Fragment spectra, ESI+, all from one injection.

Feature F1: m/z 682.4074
> 184.0730 999 = C5H15NO4P+
> 86.0966 63 = C5H12N+
> 682.4014 42 = precursor
> 185.0738 38
> 74.0411 35
Assignment: Probably PS 30:4, C36H62NO10P, as [M+H-H2O]+. A better scan would help confirm this. Observed at 2.8 min. Energy setting: 30.

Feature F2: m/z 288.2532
> 106.0861 999 = C4H12NO2+
> 270.2793 819
> 88.0755 480 = C4H10NO+
> 60.0443 278 = C2H6NO+
> 99.0437 234 = C5H7O2+
> 227.2023 225
> 123.0802 164 = C8H11O+
> 93.0344 148
> 67.0657 136
Assignment: Likely Lauryl diethanolamide, CCCCCCCCCCCC(=O)N(CCO)CCO or a close isomer (C16H33NO3, [M+H]+). Likely class: Fatty Acyls. The spectrum may be mixed. Observed at 2.8 min. Energy setting: 30.
Chance of each structure for C16H33NO3 [M+H]+: Lauryl diethanolamide, CCCCCCCCCCCC(=O)N(CCO)CCO 73% | other 27%

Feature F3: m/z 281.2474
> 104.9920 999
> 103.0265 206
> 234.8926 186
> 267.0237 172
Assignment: Best ion formula, uncertain: C18H33O2+. A better scan would help confirm this. Some main peaks are unassigned, so the spectrum may be mixed. The spectrum may be mixed. Observed at 2.8 min. Energy setting: 30.

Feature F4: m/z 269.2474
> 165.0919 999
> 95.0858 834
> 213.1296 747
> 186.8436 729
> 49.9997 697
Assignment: Best ion formula, uncertain: C17H33O2+. A better scan would help confirm this. Some main peaks are unassigned, so the spectrum may be mixed. The spectrum may be mixed. Observed at 2.8 min. Energy setting: 30.

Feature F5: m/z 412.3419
> 412.3407 999 = precursor
> 85.0285 501 = C4H5O2+
> 88.1118 211 = C5H14N+
> 92.1148 144
> 81.9021 141
> 139.0208 140
Assignment: Best ion formula, uncertain: C24H46NO4+. Observed at 2.8 min. Energy setting: 30.

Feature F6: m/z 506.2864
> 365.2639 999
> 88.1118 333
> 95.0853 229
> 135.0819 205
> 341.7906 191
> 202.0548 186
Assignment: By mass alone: 95.0853 C7H11+, 88.1118 C5H14N+. The spectrum may be mixed. Observed at 2.8 min. Energy setting: 30.

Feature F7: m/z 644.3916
> 184.0731 999 = C5H15NO4P+
> 88.1118 81 = C5H14N+
> 644.3893 32 = precursor
Assignment: Best ion formula, uncertain: C33H59NO9P+. Another ion of the same compound would help confirm this. Observed at 2.8 min. Energy setting: 30.

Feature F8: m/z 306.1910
> 113.0592 999 = C6H9O2+
> 219.1357 464
> 220.8487 419
Assignment: Best ion formula, uncertain: C14H28NO6+. The spectrum may be mixed. Observed at 2.8 min. Energy setting: 30.

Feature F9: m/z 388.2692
> 88.1120 999 = C5H14N+
> 102.0911 293 = C5H12NO+
> 74.0968 278 = C4H12N+
> 193.0273 274
> 104.8716 262
> 125.1253 253
> 68.9960 233 = C3HO2+
Assignment: Best ion formula, uncertain: C20H38NO6+. The spectrum may be mixed. Observed at 2.8 min. Energy setting: 30.

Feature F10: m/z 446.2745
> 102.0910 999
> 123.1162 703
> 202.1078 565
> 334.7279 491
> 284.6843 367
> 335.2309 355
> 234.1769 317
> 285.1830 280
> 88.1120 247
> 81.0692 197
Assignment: By mass alone: 123.1162 C9H15+, 102.0910 C5H12NO+, 88.1120 C5H14N+, 81.0692 C6H9+. The spectrum may be mixed. Observed at 2.8 min. Energy setting: 30.

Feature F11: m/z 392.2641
> 88.1119 999 = C5H14N+
> 99.0434 694 = C5H7O2+
> 149.0229 554 = C8H5O3+
> 113.0596 526 = C6H9O2+
> 131.0704 519 = C6H11O3+
> 97.0644 483 = C6H9O+
> 101.0589 442 = C5H9O2+
> 74.0969 392 = C4H12N+
> 145.1189 365
Assignment: Best ion formula, uncertain: C19H38NO7+. The spectrum may be mixed. Observed at 2.8 min. Energy setting: 30.

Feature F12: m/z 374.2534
> 88.1116 999 = C5H14N+
> 113.0593 868 = C6H9O2+
> 124.1242 509
> 325.7633 487
Assignment: Best ion formula, uncertain: C19H36NO6+. A better scan would help confirm this. The spectrum may be mixed. Observed at 2.8 min. Energy setting: 30.

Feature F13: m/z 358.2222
> 88.1121 999 = C5H14N+
> 237.8627 592
> 74.0962 577 = C4H12N+
> 50.9279 461
Assignment: Best ion formula, uncertain: C18H32NO6+. Another ion of the same compound would help confirm this. The spectrum may be mixed. Observed at 2.8 min. Energy setting: 30.

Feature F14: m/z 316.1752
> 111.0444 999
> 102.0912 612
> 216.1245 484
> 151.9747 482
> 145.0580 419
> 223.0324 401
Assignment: Best ion formula, uncertain: C15H26NO6+. A better scan would help confirm this. The spectrum may be mixed. Observed at 2.8 min. Energy setting: 30.

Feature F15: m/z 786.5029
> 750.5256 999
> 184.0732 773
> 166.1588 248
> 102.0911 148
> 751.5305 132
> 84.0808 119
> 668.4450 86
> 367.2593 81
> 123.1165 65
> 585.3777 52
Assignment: Mass differences fit HCl to 750.5256. By mass alone: 166.1588 C11H20N+, 123.1165 C9H15+, 102.0911 C5H12NO+, 84.0808 C5H10N+. Observed at 2.8 min. Energy setting: 30.

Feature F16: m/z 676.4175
> 184.0729 999 = C5H15NO4P+
> 612.1048 44
> 106.1441 41
> 74.9744 39
> 170.8731 38
> 170.9175 37
Assignment: Tentatively the lipid PC 26:3;O2 (C34H62NO10P, [M+H]+). Observed at 2.8 min. Energy setting: 30.

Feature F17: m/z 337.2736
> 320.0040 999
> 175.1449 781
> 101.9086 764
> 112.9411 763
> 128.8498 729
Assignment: Ion formula C21H37O3+; adduct and structure open. A better scan would help confirm this. Some main peaks are unassigned, so the spectrum may be mixed. The spectrum may be mixed. Observed at 2.8 min. Energy setting: 30.

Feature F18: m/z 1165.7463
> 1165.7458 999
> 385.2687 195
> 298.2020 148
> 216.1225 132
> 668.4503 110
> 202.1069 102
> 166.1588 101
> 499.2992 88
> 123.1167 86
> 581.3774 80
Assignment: By mass alone: 166.1588 C11H20N+, 123.1167 C9H15+. Observed at 2.8 min. Energy setting: 30.

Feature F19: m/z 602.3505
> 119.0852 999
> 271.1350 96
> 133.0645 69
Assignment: Formula candidates: C34H52NO6S+ (score 0.23, explains 73%). By mass alone: 119.0852 C9H11+. Observed at 2.8 min. Energy setting: 30.

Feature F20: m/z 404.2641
> 88.1120 999 = C5H14N+
> 352.7332 471
> 97.0645 464 = C6H9O+
> 327.6988 446
> 63.9594 424
Assignment: Best ion formula, uncertain: C20H38NO7+. A better scan would help confirm this. Observed at 2.8 min. Energy setting: 30.

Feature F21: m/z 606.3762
> 184.0730 999 = C5H15NO4P+
> 606.3835 58
> 104.1067 46 = C5H14NO+
Assignment: Tentatively the lipid PC 22:2;O (C30H56NO9P, [M+H]+). Observed at 2.8 min. Energy setting: 30.

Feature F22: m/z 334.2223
> 97.0649 999 = C6H9O+
> 101.0596 786 = C5H9O2+
> 113.0595 666 = C6H9O2+
> 115.0749 528 = C6H11O2+
> 111.0803 483 = C7H11O+
> 123.0803 368 = C8H11O+
> 131.0700 366 = C6H11O3+
> 282.7921 344
> 99.0440 336 = C5H7O2+
> 169.0853 310 = C9H13O3+
Assignment: C16H32NO6+; most likely C16H28O6 as [M+NH4]+. No structure assigned. The spectrum may be mixed. Observed at 2.8 min. Energy setting: 30.

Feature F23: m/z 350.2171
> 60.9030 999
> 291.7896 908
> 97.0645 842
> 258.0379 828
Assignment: Best ion formula, uncertain: C16H32NO7+. A better scan would help confirm this. Some main peaks are unassigned, so the spectrum may be mixed. Observed at 2.8 min. Energy setting: 30.

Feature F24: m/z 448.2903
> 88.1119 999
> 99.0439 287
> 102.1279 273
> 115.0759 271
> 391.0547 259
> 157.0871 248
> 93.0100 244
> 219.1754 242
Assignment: Formula candidates: C22H42NO8+ (score 0.51, explains 45%). Under C22H42NO8+: fragments: 115.0759 C6H11O2+, 102.1279 C6H16N+, 99.0439 C5H7O2+, 88.1119 C5H14N+. The spectrum may be mixed. Observed at 2.8 min. Energy setting: 30.

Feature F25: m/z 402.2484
> 283.2622 999 = C18H35O2+
> 88.1122 671 = C5H14N+
> 102.1275 623 = C6H16N+
> 85.0279 558 = C4H5O2+
> 100.0625 494
> 152.0313 470
Assignment: Best ion formula, uncertain: C20H36NO7+. Another ion of the same compound would help confirm this. The spectrum may be mixed. Observed at 2.8 min. Energy setting: 30.

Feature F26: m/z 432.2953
> 88.1122 999 = C5H14N+
> 119.0851 769 = C9H11+
> 135.0802 426 = C9H11O+
> 97.0646 325 = C6H9O+
> 83.9785 324
> 367.3575 314
> 234.1763 313
> 73.0701 292
Assignment: Best ion formula, uncertain: C22H42NO7+. A better scan would help confirm this. The spectrum may be mixed. Observed at 2.8 min. Energy setting: 30.

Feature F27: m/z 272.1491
> 62.0600 999
> 111.0441 826 = C6H7O2+
> 167.1069 740 = C10H15O2+
> 255.1232 517
> 123.0808 391 = C8H11O+
> 209.1183 368
> 154.9865 346
> 54.0719 324
> 184.1434 320
> 155.1927 289
Assignment: Best ion formula, uncertain: C13H22NO5+. A better scan would help confirm this. The spectrum may be mixed. Observed at 2.8 min. Energy setting: 30.

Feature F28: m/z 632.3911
> 184.0732 999 = C5H15NO4P+
> 632.3885 73 = precursor
> 119.0860 49 = C9H11+
> 184.0524 47
> 102.0912 46 = C5H12NO+
> 334.7270 42
> 86.0962 39
> 169.0844 33
> 299.1094 33
Assignment: Tentatively the lipid PC 24:3;O (C32H58NO9P, [M+H]+). Observed at 2.8 min. Energy setting: 30.

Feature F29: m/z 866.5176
> 184.0731 999 = C5H15NO4P+
Assignment: Best ion formula, uncertain: C46H77NO12P+. Observed at 2.8 min. Energy setting: 30.
Chance of each structure for C46H76NO12P [M+H]+: CCC=CCC(O)C=CC=CC=CC=CC(O)C(O)CCCC(=O)OCC(COP(=O)([O-])OCC[N+](C)(C)C)OC(=O)CCCCCCCCc1oc(CCC)c(C)c1C 22% | CCC=CCC(O)C=CC=CC=CC=CC(O)C(O)CCCC(=O)OC(COC(=O)CCCCCCCCc1oc(CCC)c(C)c1C)COP(=O)([O-])OCC[N+](C)(C)C 20% | other 58%

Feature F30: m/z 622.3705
> 184.0731 999 = C5H15NO4P+
> 70.8914 34
> 123.0796 34
> 370.4447 34
> 133.1173 31
Assignment: Tentatively the lipid PC 22:2;O2 (C30H56NO10P, [M+H]+). A better scan would help confirm this. Observed at 2.8 min. Energy setting: 30.

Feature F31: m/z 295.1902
> 123.0801 999 = C8H11O+
> 137.0962 816 = C9H13O+
> 71.0273 682
Assignment: Best ion formula, uncertain: C17H27O4+. The spectrum may be mixed. Observed at 2.8 min. Energy setting: 30.
Chance of each structure for C17H26O4 [M+H]+: CC1=C(C=CC2COC(C)(C)OC2)C(C)(CO)CCC1=O 5% | CC(=O)OC1CCC2(C)CC(=O)C(=C(C)C)CC2C1(C)O 5% | CC(=O)OCC1(C)CC(=O)CC2(CC(=O)CC(C)(C)C2)C1 4% | other 86%

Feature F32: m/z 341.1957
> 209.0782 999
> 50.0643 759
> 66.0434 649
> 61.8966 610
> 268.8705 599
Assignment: Best ion formula, uncertain: C18H29O6+. A better scan would help confirm this. Some main peaks are unassigned, so the spectrum may be mixed. The spectrum may be mixed. Observed at 2.8 min. Energy setting: 30.

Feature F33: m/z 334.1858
> 97.0645 999 = C6H9O+
> 101.0594 816 = C5H9O2+
> 113.0595 799 = C6H9O2+
> 99.0442 364 = C5H7O2+
> 131.0700 351 = C6H11O3+
> 59.0491 313 = C3H7O+
> 57.0333 291 = C3H5O+
> 149.9764 257
> 131.8488 253
Assignment: Ion formula C15H28NO7+; adduct and structure open. A better scan would help confirm this. Observed at 2.8 min. Energy setting: 30.

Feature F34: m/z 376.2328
> 88.1120 999 = C5H14N+
> 113.0596 926 = C6H9O2+
> 99.0439 862 = C5H7O2+
> 97.0649 704 = C6H9O+
> 101.0592 580 = C5H9O2+
> 189.8313 514
> 247.0747 491
Assignment: Best ion formula, uncertain: C18H34NO7+. A better scan would help confirm this. Observed at 2.8 min. Energy setting: 30.

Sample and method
Organism or sample type: Caenorhabditis elegans
MS platform: Thermo Orbitrap ID-X Tribrid
Method: positive mode lipidomics, C18
Medium: NGM plates with OP50, 51 mM NaCl
Genotype: wild type
Time: day 1 adult
Material: whole worms (day 1 adults)
Sample: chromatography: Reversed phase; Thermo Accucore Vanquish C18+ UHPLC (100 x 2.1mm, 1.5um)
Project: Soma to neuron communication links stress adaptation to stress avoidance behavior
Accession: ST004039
